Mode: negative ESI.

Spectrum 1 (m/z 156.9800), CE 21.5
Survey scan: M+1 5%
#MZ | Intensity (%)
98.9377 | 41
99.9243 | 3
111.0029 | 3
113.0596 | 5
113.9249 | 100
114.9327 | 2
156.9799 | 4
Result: Reads as inorganic or metal-containing ion. Retention time: 24.6 min.

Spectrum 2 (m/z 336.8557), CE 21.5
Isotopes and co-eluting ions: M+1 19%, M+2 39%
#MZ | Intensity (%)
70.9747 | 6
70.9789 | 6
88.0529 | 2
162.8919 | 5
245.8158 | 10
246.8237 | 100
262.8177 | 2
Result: Reads as inorganic or metal-containing ion. Retention time: 24.6 min.

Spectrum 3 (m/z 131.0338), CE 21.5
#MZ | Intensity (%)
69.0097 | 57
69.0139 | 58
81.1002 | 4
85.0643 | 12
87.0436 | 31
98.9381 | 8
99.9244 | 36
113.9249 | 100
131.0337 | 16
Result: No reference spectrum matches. No confident formula. Mass differences fit CO2 to 87.0436. The spectrum may be mixed. Retention time: 24.6 min.

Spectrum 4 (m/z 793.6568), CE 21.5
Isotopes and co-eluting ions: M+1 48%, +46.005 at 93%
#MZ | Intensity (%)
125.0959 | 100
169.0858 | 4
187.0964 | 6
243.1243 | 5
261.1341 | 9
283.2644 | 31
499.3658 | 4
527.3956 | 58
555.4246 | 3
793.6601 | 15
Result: The ion is C48H89O8-. Retention time: 24.6 min.

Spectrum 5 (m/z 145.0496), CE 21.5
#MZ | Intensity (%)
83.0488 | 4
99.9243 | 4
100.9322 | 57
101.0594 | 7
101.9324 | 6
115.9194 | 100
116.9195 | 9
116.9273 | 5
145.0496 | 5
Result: Reads as inorganic or metal-containing ion. The spectrum may be mixed. Retention time: 24.6 min.

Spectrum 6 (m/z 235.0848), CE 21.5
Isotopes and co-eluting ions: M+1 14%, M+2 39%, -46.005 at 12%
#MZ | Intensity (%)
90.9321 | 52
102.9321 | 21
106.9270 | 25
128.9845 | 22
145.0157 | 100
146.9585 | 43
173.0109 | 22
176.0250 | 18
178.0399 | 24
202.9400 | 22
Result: Reads as inorganic or metal-containing ion. This scan alone may not settle the call. Retention time: 24.6 min.

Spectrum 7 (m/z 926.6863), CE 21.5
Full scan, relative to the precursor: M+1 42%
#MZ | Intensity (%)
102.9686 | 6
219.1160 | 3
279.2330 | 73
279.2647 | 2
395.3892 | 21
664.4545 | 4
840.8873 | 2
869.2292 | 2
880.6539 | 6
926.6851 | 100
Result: Likely the lipid PS 46:2 (C52H98NO10P, [M-H]-). Retention time: 24.6 min.
Assigned peaks: m/z 926.6851 C52H97NO10P- (precursor); m/z 664.4545 C34H67NO9P-; m/z 395.3892 C26H51O2-; m/z 279.2330 C18H31O2-; m/z 219.1160 C10H20O3P-

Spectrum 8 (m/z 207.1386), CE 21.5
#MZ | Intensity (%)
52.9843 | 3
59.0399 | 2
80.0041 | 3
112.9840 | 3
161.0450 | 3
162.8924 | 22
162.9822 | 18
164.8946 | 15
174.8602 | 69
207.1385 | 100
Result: Reads as inorganic or metal-containing ion. The spectrum may be mixed. Retention time: 24.6 min.

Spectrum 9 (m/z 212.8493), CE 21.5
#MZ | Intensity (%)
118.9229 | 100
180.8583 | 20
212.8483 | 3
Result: Reads as inorganic or metal-containing ion. The spectrum may be mixed. Retention time: 24.6 min.

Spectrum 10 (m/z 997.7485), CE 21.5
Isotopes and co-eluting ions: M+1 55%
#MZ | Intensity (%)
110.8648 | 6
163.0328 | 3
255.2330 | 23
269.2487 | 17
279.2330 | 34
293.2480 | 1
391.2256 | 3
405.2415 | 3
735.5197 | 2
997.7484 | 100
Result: Likely formula C57H107O11P ([M-H]-, ion C57H106O11P-). Retention time: 24.6 min.
Assigned peaks: m/z 997.7484 C57H106O11P- (precursor); m/z 735.5197 C39H76O10P-; m/z 405.2415 C20H38O6P-; m/z 391.2256 C19H36O6P-; m/z 293.2480 C19H33O2-; m/z 279.2330 C18H31O2-; m/z 269.2487 C17H33O2-; m/z 255.2330 C16H31O2-
Candidates for C57H107O11P [M-H]-, with the chance of each: CCCCCC=CCC=CCCCCCCCC(=O)OC(COC(=O)CCCCCCCCCCCCCCC)COP(=O)(O)OCC(O)COC(=O)CCCCCCCCCCCCCCCC (in silico): 0.12; CCCCCC=CCC=CCCCCCCCC(=O)OC(COC(=O)CCCCCCCCCCCCCCCC)COP(=O)(O)OCC(O)COC(=O)CCCCCCCCCCCCCCC (in silico): 0.05; CCCCCC=CCC=CCCCCCCCC(=O)OC(COC(=O)CCCCCCCCCCCCCCCC)COP(=O)(O)OCC(CO)OC(=O)CCCCCCCCCCCCCCC (in silico): 0.03; something else: 0.80

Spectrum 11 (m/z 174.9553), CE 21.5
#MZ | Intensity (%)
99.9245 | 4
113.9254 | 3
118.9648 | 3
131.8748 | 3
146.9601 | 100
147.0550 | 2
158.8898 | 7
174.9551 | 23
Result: Reads as inorganic or metal-containing ion. Retention time: 24.7 min.

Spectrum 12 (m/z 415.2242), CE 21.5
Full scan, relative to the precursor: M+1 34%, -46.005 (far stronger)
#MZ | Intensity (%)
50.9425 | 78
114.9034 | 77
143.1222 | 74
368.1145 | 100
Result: Tentative composition C23H31N2O5-. Another ion of the same compound would help confirm this. Much of the strong signal is not assigned to this ion. Retention time: 24.7 min.

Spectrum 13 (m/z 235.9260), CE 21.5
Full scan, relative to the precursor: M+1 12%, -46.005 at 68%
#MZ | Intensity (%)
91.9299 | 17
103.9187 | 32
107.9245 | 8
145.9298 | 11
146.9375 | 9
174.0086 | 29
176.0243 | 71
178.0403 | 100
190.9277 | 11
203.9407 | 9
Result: Reads as inorganic or metal-containing ion. Retention time: 24.7 min.

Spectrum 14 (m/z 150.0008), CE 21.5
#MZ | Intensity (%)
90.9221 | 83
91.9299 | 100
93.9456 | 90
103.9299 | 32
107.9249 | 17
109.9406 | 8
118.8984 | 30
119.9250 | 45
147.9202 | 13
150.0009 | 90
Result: Reads as inorganic or metal-containing ion. The spectrum may be mixed. Retention time: 24.7 min.

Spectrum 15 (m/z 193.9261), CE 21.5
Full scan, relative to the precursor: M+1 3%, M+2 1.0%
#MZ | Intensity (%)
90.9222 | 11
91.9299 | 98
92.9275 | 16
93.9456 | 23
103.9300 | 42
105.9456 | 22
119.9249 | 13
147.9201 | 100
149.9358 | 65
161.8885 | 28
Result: Reads as inorganic or metal-containing ion. Retention time: 24.7 min.

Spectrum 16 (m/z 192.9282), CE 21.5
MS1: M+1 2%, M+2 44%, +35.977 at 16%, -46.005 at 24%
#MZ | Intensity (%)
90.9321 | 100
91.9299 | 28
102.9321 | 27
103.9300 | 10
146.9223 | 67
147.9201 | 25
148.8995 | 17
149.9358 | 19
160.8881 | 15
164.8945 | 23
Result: Reads as inorganic or metal-containing ion. Retention time: 24.7 min.

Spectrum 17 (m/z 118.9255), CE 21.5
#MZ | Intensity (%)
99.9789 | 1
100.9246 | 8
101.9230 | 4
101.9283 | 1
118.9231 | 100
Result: Reads as inorganic or metal-containing ion. This scan alone may not settle the call. Retention time: 24.7 min.

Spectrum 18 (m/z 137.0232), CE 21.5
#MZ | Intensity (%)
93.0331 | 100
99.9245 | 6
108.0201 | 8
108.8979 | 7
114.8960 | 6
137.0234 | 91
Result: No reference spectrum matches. No confident formula. Mass differences fit CO2 to 93.0331. The spectrum may be mixed. Retention time: 24.7 min.

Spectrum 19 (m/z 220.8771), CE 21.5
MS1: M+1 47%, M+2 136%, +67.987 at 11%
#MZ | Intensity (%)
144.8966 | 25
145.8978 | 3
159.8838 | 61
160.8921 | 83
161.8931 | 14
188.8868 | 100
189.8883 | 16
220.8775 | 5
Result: Reads as inorganic or metal-containing ion. Retention time: 24.7 min.

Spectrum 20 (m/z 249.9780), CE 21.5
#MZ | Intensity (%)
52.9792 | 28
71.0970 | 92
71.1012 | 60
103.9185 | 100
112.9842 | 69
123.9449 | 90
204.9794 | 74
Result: Reads as inorganic or metal-containing ion. Retention time: 24.7 min.

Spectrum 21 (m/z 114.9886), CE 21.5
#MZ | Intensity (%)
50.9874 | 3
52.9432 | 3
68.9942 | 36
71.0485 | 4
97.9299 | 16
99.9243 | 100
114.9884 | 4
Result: Reads as inorganic or metal-containing ion. This scan alone may not settle the call. The spectrum may be mixed. Retention time: 24.7 min.

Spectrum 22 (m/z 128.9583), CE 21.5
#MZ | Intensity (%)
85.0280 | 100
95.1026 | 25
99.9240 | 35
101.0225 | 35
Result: Reads as inorganic or metal-containing ion. This scan alone may not settle the call. The spectrum may be mixed. Retention time: 24.7 min.

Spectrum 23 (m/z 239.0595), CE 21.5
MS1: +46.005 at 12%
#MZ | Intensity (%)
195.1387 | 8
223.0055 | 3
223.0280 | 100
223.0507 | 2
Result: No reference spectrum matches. Tentative formulas, best first: C8H15O6S-, score 0.69; C11H12ClN2O2-, score 0.10. If right, neutral C8H16O6S, [M-H]-. Retention time: 24.8 min.

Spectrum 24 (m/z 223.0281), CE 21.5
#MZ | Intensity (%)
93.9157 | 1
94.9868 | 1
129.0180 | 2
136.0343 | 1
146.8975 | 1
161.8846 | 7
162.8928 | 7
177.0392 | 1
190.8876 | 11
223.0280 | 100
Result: Reads as inorganic or metal-containing ion. Retention time: 24.8 min.

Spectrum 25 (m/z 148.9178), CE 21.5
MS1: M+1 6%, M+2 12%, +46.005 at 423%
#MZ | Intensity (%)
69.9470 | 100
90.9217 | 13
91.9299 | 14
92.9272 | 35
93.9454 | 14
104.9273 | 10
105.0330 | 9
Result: Reads as inorganic or metal-containing ion. Retention time: 24.8 min.

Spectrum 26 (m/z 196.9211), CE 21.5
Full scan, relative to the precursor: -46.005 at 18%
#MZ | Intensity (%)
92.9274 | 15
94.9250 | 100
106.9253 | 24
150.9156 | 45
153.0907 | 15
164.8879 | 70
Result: Reads as inorganic or metal-containing ion. Retention time: 24.8 min.

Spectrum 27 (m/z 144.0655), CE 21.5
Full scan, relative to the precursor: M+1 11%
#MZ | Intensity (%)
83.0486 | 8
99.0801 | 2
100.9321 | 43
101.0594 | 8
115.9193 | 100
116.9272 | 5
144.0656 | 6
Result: Reads as inorganic or metal-containing ion. Retention time: 24.8 min.

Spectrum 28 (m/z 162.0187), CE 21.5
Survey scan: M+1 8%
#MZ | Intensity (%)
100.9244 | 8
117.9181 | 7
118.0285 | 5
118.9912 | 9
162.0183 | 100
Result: Reads as inorganic or metal-containing ion. This scan alone may not settle the call. Retention time: 24.8 min.

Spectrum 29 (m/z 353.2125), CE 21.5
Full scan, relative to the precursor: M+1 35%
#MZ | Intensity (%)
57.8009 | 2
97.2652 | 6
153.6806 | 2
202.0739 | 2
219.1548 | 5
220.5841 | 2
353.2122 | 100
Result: Tentative composition C23H29O3-. This scan alone may not settle the call. Retention time: 24.8 min.

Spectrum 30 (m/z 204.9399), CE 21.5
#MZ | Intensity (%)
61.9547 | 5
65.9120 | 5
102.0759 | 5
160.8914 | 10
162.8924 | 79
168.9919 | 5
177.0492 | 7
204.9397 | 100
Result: Reads as inorganic or metal-containing ion. Retention time: 24.8 min.

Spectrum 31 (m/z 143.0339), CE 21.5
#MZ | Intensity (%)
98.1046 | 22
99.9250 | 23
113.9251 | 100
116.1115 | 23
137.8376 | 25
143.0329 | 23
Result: Reads as inorganic or metal-containing ion. This scan alone may not settle the call. The spectrum may be mixed. Retention time: 24.8 min.

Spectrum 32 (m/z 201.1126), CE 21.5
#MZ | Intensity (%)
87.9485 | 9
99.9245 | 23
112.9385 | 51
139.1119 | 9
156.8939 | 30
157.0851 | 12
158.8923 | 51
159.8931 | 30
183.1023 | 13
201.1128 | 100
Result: Tentative composition C10H17O4-. This scan alone may not settle the call. The spectrum may be mixed. Retention time: 24.8 min.

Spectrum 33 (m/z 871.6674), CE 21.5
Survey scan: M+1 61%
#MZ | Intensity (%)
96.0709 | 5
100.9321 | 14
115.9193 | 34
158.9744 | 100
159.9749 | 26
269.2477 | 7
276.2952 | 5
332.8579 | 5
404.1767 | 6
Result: Tentative composition C53H91O9-. Much of the strong signal is not assigned to this ion. Retention time: 24.8 min.

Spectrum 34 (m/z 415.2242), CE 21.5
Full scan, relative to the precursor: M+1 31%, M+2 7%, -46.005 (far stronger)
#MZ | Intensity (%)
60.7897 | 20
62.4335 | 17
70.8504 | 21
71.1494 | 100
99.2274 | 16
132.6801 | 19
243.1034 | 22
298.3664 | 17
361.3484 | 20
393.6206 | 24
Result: Tentative composition C23H31N2O5-. Much of the strong signal is not assigned to this ion. Retention time: 24.8 min.

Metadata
Species: Solanum lycopersicum
MS platform: Thermo Q Exactive Plus Orbitrap
Extract: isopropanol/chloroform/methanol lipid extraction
Treatment: control (no waterlogging)
Method: C30 reversed phase, negative mode
Material: roots
Strain: Moneymaker
Sample: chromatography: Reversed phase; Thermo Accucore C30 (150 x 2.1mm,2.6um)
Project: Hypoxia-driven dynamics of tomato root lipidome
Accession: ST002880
